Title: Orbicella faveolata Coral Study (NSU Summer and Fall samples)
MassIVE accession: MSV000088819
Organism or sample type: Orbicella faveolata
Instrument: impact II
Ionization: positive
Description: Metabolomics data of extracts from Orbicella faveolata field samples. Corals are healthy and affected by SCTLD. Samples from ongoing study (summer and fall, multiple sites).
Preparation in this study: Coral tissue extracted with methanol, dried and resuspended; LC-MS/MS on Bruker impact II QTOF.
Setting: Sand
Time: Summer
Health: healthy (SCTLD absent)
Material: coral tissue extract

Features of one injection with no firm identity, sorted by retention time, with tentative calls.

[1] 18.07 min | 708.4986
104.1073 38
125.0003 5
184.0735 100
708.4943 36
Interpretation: A weak lead: LPC 32:6, C40H70NO7P, [M+H]+. (p = 0.66).
Peaks: 708.4943: C40H71NO7P+ precursor; 184.0735: C5H15NO4P+; 125.0003: C2H6O4P+; 104.1073: C5H14NO+

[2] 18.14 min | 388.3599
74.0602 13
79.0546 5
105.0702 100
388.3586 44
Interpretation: Likely formula C26H45NO ([M+H]+, ion C26H46NO+). (p = 0.72).
Peaks: 388.3586: C26H46NO+ precursor; 105.0702: C8H9+; 79.0546: C6H7+; 74.0602: C3H8NO+
Structure candidates for C26H45NO [M+H]+, most likely first: N-(1-phenylethyl)octadecanamide, CCCCCCCCCCCCCCCCCC(=O)NC(C)c1ccccc1, p=17%; not listed, p=83%

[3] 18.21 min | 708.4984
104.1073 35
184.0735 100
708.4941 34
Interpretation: Likely the lipid LPC 32:6 (C40H70NO7P, [M+H]+). (p = 0.80).
Peaks: 708.4941: C40H71NO7P+ precursor; 184.0735: C5H15NO4P+; 104.1073: C5H14NO+

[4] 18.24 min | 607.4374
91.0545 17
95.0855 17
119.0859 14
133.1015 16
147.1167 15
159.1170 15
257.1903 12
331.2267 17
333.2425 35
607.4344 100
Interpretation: Best ion formula, uncertain: C39H59O5+.
Peaks: 607.4344: C39H59O5+ precursor; 333.2425: C21H33O3+; 331.2267: C21H31O3+; 257.1903: C18H25O+; 159.1170: C12H15+; 147.1167: C11H15+; 133.1015: C10H13+; 119.0859: C9H11+; 95.0855: C7H11+; 91.0545: C7H7+

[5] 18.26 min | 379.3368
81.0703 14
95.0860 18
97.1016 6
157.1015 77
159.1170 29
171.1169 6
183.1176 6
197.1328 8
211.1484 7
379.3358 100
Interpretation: Best ion formula, uncertain: C28H43+. (p = 0.77).
Peaks: 379.3358: C28H43+ precursor; 211.1484: C16H19+; 197.1328: C15H17+; 183.1176: C14H15+; 171.1169: C13H15+; 159.1170: C12H15+; 157.1015: C12H13+; 97.1016: C7H13+; 95.0860: C7H11+; 81.0703: C6H9+
Structure candidates, most likely first: Cc1c2c(cc3c1CCC1(C)C3CCC1C(C)CCC(C)C(C)C)CC(O)CC2 as [M+H-H2O]+, p=7%; Cc1c2c(cc3c1CCC1(C)C3CCC1C(C)CCC(C)C(C)C)CCC=C2 as [M+H]+, p=6%; not listed, p=87%

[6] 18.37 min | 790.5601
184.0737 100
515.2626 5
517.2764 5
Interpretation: Likely the lipid PC 34:2;O2 (C42H80NO10P, [M+H]+). (p = 0.81).
Peaks: 184.0737: C5H15NO4P+

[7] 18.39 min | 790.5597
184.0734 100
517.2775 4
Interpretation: Likely the lipid PC 34:2;O2 (C42H80NO10P, [M+H]+). (p = 0.81).
Peaks: 184.0734: C5H15NO4P+

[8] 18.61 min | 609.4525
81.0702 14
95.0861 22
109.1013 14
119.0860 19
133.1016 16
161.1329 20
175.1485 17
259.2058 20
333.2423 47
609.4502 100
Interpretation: Best ion formula, uncertain: C39H61O5+.
Peaks: 609.4502: C39H61O5+ precursor; 333.2423: C21H33O3+; 259.2058: C18H27O+; 175.1485: C13H19+; 161.1329: C12H17+; 133.1016: C10H13+; 119.0860: C9H11+; 109.1013: C8H13+; 95.0861: C7H11+; 81.0702: C6H9+

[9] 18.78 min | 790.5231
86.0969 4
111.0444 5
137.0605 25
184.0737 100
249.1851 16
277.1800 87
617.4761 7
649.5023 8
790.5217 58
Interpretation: Best ion formula, uncertain: C41H77NO11P+. This scan alone may not settle the call. (p = 0.72).
Peaks: 790.5217: C41H77NO11P+ precursor; 649.5023: C39H69O7+; 617.4761: C38H65O6+; 277.1800: C17H25O3+; 249.1851: C16H25O2+; 184.0737: C5H15NO4P+; 137.0605: C8H9O2+; 111.0444: C6H7O2+; 86.0969: C5H12N+

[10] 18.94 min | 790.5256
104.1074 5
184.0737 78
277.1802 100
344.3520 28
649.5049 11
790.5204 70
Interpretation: Best ion formula, uncertain: C41H77NO11P+. This scan alone may not settle the call. (p = 0.79).
Peaks: 790.5204: C41H77NO11P+ precursor; 649.5049: C39H69O7+; 344.3520: C21H46NO2+; 277.1802: C17H25O3+; 184.0737: C5H15NO4P+; 104.1074: C5H14NO+

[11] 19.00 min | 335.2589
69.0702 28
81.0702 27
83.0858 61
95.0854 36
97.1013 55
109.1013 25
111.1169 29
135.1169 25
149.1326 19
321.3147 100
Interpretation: The ion is C21H35O3+. This scan alone may not settle the call. (p = 0.98).
Peaks: 149.1326: C11H17+; 135.1169: C10H15+; 111.1169: C8H15+; 109.1013: C8H13+; 97.1013: C7H13+; 95.0854: C7H11+; 83.0858: C6H11+; 81.0702: C6H9+; 69.0702: C5H9+
Structure candidates for C21H34O3 [M+H]+, most likely first: 3-[(Z)-hexadec-7-enyl]-4-methylfuran-2,5-dione, CCCCCCCCC=CCCCCCCC1=C(C)C(=O)OC1=O, p=6%; CCCC(C)CC(C)CC(C)C=C(C)c1oc(=O)c(C)c(O)c1C, p=5%; not listed, p=89%

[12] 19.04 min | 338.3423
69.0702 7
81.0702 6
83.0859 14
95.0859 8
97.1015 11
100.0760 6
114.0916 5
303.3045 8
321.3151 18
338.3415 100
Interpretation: Likely formula C22H43NO ([M+H]+, ion C22H44NO+). Likely class: Fatty Acyls. (p = 0.96).
Peaks: 338.3415: C22H44NO+ precursor; 321.3151: C22H41O+; 303.3045: C22H39+; 114.0916: C6H12NO+; 100.0760: C5H10NO+; 97.1015: C7H13+; 95.0859: C7H11+; 83.0859: C6H11+; 81.0702: C6H9+; 69.0702: C5H9+

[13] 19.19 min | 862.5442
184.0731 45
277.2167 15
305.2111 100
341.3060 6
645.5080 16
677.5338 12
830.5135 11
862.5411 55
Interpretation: Best ion formula, uncertain: C44H81NO13P+. (p = 0.52).
Peaks: 862.5411: C44H81NO13P+ precursor; 677.5338: C41H73O7+; 645.5080: C40H69O6+; 341.3060: C21H41O3+; 305.2111: C19H29O3+; 277.2167: C18H29O2+; 184.0731: C5H15NO4P+
Structure candidates for C44H80NO13P [M+H]+, most likely first: CCCCCCCCCCCCCCCCCC(=O)OCC(COP(=O)(O)OCC(N)C(=O)O)OC(=O)CCCCCCC1C(O)CC(=O)C1C=CC(O)CCCCC, p=7%; CCCCCCCCCCCCCCCCCC(=O)OC(COC(=O)CCCCCCC1C(=O)CC(O)C1C=CC(O)CCCCC)COP(=O)(O)OCC(N)C(=O)O, p=5%; not listed, p=88%

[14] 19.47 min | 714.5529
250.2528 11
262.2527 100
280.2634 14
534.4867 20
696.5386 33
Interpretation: A weak lead: HexCer 34:2;O3, C40H75NO9, [M+H]+. (p = 0.59).
Peaks: 696.5386: C40H74NO8+; 534.4867: C34H64NO3+; 280.2634: C18H34NO+; 262.2527: C18H32N+; 250.2528: C17H32N+

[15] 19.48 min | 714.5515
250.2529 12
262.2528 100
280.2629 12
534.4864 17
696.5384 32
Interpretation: A weak lead: HexCer 34:2;O3, C40H75NO9, [M+H]+. (p = 0.60).
Peaks: 696.5384: C40H74NO8+; 534.4864: C34H64NO3+; 280.2629: C18H34NO+; 262.2528: C18H32N+; 250.2529: C17H32N+

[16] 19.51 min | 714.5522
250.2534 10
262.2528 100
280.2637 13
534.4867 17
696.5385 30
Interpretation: A weak lead: HexCer 34:2;O3, C40H75NO9, [M+H]+. (p = 0.60).
Peaks: 696.5385: C40H74NO8+; 534.4867: C34H64NO3+; 280.2637: C18H34NO+; 262.2528: C18H32N+; 250.2534: C17H32N+

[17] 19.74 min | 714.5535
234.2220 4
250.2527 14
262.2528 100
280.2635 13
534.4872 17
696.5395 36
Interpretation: A weak lead: HexCer 34:2;O3, C40H75NO9, [M+H]+. (p = 0.59).
Peaks: 696.5395: C40H74NO8+; 534.4872: C34H64NO3+; 280.2635: C18H34NO+; 262.2528: C18H32N+; 250.2527: C17H32N+; 234.2220: C16H28N+

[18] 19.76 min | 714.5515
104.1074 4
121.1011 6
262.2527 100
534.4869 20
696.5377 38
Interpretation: Likely the lipid HexCer 34:2;O3 (C40H75NO9, [M+H]+). (p = 0.73).
Peaks: 696.5377: C40H74NO8+; 534.4869: C34H64NO3+; 262.2527: C18H32N+; 121.1011: C9H13+; 104.1074: C5H14NO+

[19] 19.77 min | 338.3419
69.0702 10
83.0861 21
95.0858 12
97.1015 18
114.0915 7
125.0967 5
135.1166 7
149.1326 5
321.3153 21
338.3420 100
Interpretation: A weak lead: FA 22:1 amide, C22H43NO, [M+H]+. (p = 0.54).
Peaks: 338.3420: C22H44NO+ precursor; 321.3153: C22H41O+; 149.1326: C11H17+; 135.1166: C10H15+; 125.0967: C8H13O+; 114.0915: C6H12NO+; 97.1015: C7H13+; 95.0858: C7H11+; 83.0861: C6H11+; 69.0702: C5H9+

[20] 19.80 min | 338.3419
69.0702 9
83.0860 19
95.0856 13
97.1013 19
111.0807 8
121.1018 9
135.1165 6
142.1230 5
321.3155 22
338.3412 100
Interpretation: A weak lead: FA 22:1 amide, C22H43NO, [M+H]+. (p = 0.53).
Peaks: 338.3412: C22H44NO+ precursor; 321.3155: C22H41O+; 142.1230: C8H16NO+; 135.1165: C10H15+; 121.1018: C9H13+; 111.0807: C7H11O+; 97.1013: C7H13+; 95.0856: C7H11+; 83.0860: C6H11+; 69.0702: C5H9+

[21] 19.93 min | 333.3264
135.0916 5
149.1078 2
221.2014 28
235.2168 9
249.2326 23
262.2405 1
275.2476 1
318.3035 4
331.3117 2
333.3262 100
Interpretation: Likely formula C22H40N2 ([M+H]+, ion C22H41N2+). This scan alone may not settle the call. (p = 0.73).
Peaks: 333.3262: C22H41N2+ precursor; 318.3035: C21H38N2+•; 275.2476: C18H31N2+; 249.2326: C16H29N2+; 235.2168: C15H27N2+; 221.2014: C14H25N2+; 149.1078: C9H13N2+; 135.0916: C8H11N2+
Structure candidates for C22H40N2 [M+H]+, most likely first: 2,3-dimethyl-5,6-dioctylpyrazine, CCCCCCCCc1nc(C)c(C)nc1CCCCCCCC, p=15%; 2,5-dimethyl-3,6-dioctylpyrazine, CCCCCCCCc1nc(C)c(CCCCCCCC)nc1C, p=10%; 2,6-dimethyl-3,5-dioctylpyrazine, CCCCCCCCc1nc(CCCCCCCC)c(C)nc1C, p=6%; 2,5-dimethyl-4,6-dioctylpyrimidine, CCCCCCCCc1nc(C)nc(CCCCCCCC)c1C, p=4%; not listed, p=65%

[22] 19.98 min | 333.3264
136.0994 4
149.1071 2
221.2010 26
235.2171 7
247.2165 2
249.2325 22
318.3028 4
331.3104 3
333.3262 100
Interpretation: Best ion formula, uncertain: C22H41N2+. This scan alone may not settle the call. (p = 0.73).
Peaks: 333.3262: C22H41N2+ precursor; 318.3028: C21H38N2+•; 249.2325: C16H29N2+; 247.2165: C16H27N2+; 235.2171: C15H27N2+; 221.2010: C14H25N2+; 149.1071: C9H13N2+; 136.0994: C8H12N2+•
Structure candidates for C22H40N2 [M+H]+, most likely first: 2,3-dimethyl-5,6-dioctylpyrazine, CCCCCCCCc1nc(C)c(C)nc1CCCCCCCC, p=13%; 2,5-dimethyl-3,6-dioctylpyrazine, CCCCCCCCc1nc(C)c(CCCCCCCC)nc1C, p=9%; 2,6-dimethyl-3,5-dioctylpyrazine, CCCCCCCCc1nc(CCCCCCCC)c(C)nc1C, p=6%; 2,5-dimethyl-4,6-dioctylpyrimidine, CCCCCCCCc1nc(C)nc(CCCCCCCC)c1C, p=4%; not listed, p=68%

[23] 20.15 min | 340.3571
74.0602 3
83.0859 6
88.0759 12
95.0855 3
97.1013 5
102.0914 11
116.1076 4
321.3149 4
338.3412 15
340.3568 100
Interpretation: The ion is C22H46NO+. (p = 1.00).
Peaks: 340.3568: C22H46NO+ precursor; 116.1076: C6H14NO+; 102.0914: C5H12NO+; 97.1013: C7H13+; 95.0855: C7H11+; 88.0759: C4H10NO+; 83.0859: C6H11+; 74.0602: C3H8NO+

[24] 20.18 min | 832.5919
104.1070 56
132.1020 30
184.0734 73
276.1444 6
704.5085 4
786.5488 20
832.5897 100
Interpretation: Losses from the precursor: C2H6O to 786.5488. Fragments with one fitting formula: 104.1070 C5H14NO+.

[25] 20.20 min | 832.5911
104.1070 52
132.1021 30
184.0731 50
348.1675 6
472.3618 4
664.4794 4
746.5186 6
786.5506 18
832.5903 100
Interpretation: Losses from the precursor: C2H6O to 786.5506. Fragments with one fitting formula: 104.1070 C5H14NO+.

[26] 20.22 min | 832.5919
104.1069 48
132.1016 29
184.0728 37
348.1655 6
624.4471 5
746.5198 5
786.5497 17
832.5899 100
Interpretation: Losses from the precursor: C2H6O to 786.5497. Fragments with one fitting formula: 104.1069 C5H14NO+.

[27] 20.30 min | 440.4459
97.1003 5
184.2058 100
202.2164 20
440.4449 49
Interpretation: Best ion formula, uncertain: C28H58NO2+. Likely class: Fatty Acyls. (p = 0.90).
Peaks: 440.4449: C28H58NO2+ precursor; 202.2164: C12H28NO+; 184.2058: C12H26N+; 97.1003: C7H13+

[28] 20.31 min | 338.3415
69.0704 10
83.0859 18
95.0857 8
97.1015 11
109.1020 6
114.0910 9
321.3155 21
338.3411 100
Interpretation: Likely formula C22H43NO ([M+H]+, ion C22H44NO+). (p = 0.95).
Peaks: 338.3411: C22H44NO+ precursor; 321.3155: C22H41O+; 114.0910: C6H12NO+; 109.1020: C8H13+; 97.1015: C7H13+; 95.0857: C7H11+; 83.0859: C6H11+; 69.0704: C5H9+

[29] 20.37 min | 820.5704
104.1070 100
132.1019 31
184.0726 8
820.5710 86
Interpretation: Best ion formula, uncertain: C50H78NO8+.
Peaks: 820.5710: C50H78NO8+ precursor; 132.1019: C6H14NO2+; 104.1070: C5H14NO+

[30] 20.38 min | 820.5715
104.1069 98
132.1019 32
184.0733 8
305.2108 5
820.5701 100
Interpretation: Best ion formula, uncertain: C50H78NO8+.
Peaks: 820.5701: C50H78NO8+ precursor; 305.2108: C19H29O3+; 132.1019: C6H14NO2+; 104.1069: C5H14NO+

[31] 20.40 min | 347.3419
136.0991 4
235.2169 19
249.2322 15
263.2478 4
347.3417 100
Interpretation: Best ion formula, uncertain: C23H43N2+. This scan alone may not settle the call. (p = 0.69).
Peaks: 347.3417: C23H43N2+ precursor; 263.2478: C17H31N2+; 249.2322: C16H29N2+; 235.2169: C15H27N2+; 136.0991: C8H12N2+•

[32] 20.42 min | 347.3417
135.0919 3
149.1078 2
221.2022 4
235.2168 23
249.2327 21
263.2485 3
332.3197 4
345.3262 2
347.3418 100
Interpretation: Best ion formula, uncertain: C23H43N2+. This scan alone may not settle the call. (p = 0.69).
Peaks: 347.3418: C23H43N2+ precursor; 332.3197: C22H40N2+•; 263.2485: C17H31N2+; 249.2327: C16H29N2+; 235.2168: C15H27N2+; 221.2022: C14H25N2+; 149.1078: C9H13N2+; 135.0919: C8H11N2+

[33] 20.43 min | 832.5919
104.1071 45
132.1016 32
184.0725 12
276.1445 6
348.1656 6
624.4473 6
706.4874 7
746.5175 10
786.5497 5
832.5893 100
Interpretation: Losses from the precursor: C2H6O to 786.5497. Fragments with one fitting formula: 104.1071 C5H14NO+.

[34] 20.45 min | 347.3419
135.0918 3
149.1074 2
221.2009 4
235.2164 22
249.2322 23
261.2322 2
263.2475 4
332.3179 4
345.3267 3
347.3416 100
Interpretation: Best ion formula, uncertain: C23H43N2+. (p = 0.71).
Peaks: 347.3416: C23H43N2+ precursor; 332.3179: C22H40N2+•; 263.2475: C17H31N2+; 261.2322: C17H29N2+; 249.2322: C16H29N2+; 235.2164: C15H27N2+; 221.2009: C14H25N2+; 149.1074: C9H13N2+; 135.0918: C8H11N2+
